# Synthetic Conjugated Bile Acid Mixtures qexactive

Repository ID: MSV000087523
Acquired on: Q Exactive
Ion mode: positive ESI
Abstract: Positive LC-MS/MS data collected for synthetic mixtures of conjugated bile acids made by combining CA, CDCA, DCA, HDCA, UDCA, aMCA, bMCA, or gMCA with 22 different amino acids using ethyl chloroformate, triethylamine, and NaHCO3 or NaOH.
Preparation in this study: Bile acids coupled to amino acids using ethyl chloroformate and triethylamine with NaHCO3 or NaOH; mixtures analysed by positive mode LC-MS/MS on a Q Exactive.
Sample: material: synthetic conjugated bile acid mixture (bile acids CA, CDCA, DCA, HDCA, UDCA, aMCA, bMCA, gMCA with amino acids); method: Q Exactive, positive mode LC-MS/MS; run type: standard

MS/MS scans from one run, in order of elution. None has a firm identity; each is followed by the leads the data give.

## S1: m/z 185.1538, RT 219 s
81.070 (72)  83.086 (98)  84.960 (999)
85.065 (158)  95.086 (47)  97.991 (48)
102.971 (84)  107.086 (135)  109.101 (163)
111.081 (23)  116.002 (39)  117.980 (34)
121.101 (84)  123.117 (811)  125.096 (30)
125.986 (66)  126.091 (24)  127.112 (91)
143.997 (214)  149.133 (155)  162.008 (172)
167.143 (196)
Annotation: Ion C11H21O2+, likely [M+H]+ of C11H20O2; structure open. Confidence 0.96.
Candidates for C11H20O2 [M+H]+, with the chance of each: delta-Undecalactone, CCCCCCC1CCCC(=O)O1, p=6% | 1-(2-hydroxy-2,6,6-trimethylcyclohexyl)ethanone, CC(=O)C1C(C)(C)CCCC1(C)O, p=5% | none of these, p=89%

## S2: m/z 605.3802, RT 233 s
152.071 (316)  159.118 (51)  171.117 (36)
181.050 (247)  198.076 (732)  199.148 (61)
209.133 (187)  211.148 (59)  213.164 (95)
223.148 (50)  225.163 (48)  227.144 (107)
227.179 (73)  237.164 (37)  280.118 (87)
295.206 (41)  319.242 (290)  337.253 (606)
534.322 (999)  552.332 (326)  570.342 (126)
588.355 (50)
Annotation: [M+NH4]+ of C33H49NO8; probably Ldopa-ca, CC(CCC(=O)NC(Cc1ccc(O)c(O)c1)C(=O)O)C1CCC2C3C(O)CC4CC(O)CCC4(C)C3CC(O)C12C or a near isomer. Likely class: Steroids and steroid derivatives. Confidence 0.85.
Candidates for C33H49NO8 [M+NH4]+, with the chance of each: Ldopa-ca, CC(CCC(=O)NC(Cc1ccc(O)c(O)c1)C(=O)O)C1CCC2C3C(O)CC4CC(O)CCC4(C)C3CC(O)C12C, p=28% | LDOPA-gMCA, CC(CCC(=O)NC(Cc1ccc(O)c(O)c1)C(=O)O)C1CCC2C3C(O)C(O)C4CC(O)CCC4(C)C3CCC12C (in silico), p=11% | none of these, p=61%

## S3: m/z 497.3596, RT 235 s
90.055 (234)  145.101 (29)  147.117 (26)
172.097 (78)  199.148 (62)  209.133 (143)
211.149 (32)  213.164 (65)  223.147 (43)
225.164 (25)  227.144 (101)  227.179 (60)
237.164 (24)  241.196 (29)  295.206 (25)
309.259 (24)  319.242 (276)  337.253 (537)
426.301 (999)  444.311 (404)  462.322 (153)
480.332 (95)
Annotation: [M+NH4]+ of C27H45NO6; a weak lead is CC(CCC(=O)NCCC(=O)O)C1CCC2C3C(O)CC4CC(O)CCC4(C)C3CC(O)C12C or something close to it. Confidence 0.52.

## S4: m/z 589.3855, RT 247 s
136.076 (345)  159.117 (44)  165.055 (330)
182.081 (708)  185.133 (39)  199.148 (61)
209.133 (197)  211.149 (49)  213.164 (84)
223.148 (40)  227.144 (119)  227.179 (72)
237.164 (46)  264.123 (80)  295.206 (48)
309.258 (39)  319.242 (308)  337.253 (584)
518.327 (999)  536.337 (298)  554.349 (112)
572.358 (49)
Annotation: [M+NH4]+ of C33H49NO7; best candidate, uncertain: Tyr-CA, CC(CCC(=O)NC(Cc1ccc(O)cc1)C(=O)O)C1CCC2C3C(O)CC4CC(O)CCC4(C)C3CC(O)C12C. Confidence 0.51.
Candidates for C33H49NO7 [M+NH4]+, with the chance of each: Tyr-CA, CC(CCC(=O)NC(Cc1ccc(O)cc1)C(=O)O)C1CCC2C3C(O)CC4CC(O)CCC4(C)C3CC(O)C12C, p=51% | Tyr-aMCA, CC(CCC(=O)NC(Cc1ccc(O)cc1)C(=O)O)C1CCC2C3C(O)C(O)C4CC(O)CCC4(C)C3CCC12C (in silico), p=3% | none of these, p=46%

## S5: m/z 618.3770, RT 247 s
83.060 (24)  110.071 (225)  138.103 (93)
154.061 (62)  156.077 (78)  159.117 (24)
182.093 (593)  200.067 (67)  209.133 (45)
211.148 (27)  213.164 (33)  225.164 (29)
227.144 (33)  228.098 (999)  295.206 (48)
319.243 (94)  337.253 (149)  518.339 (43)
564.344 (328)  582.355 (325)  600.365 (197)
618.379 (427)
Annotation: Ion formula probably C33H52N3O8+. Confidence 0.54.

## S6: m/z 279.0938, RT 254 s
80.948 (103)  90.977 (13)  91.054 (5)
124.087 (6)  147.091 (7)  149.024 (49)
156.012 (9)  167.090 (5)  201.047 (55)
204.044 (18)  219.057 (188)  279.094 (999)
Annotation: Composition C18H16OP+; not identified further. A better scan would help confirm this.

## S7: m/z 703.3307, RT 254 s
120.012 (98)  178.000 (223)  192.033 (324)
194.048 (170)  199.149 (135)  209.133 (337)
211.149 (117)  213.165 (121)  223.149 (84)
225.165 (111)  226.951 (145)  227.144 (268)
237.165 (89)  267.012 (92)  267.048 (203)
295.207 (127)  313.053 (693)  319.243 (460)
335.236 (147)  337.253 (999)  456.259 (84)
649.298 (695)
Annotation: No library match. No confident formula. Precursor loses 3 H2O to 649.298.

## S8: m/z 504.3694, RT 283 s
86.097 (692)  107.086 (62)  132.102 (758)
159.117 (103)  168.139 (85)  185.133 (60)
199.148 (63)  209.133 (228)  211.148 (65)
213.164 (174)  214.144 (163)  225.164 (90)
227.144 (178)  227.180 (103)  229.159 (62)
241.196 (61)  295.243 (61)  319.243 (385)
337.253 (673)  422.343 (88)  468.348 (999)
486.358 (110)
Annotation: [M+H-H2O]+ of C30H51NO6; probably Leucocholic acid, CC(C)CC(NC(=O)CCC(C)C1CCC2C3C(O)CC4CC(O)CCC4(C)C3CC(O)C12C)C(=O)O or a near isomer. Confidence 0.72.
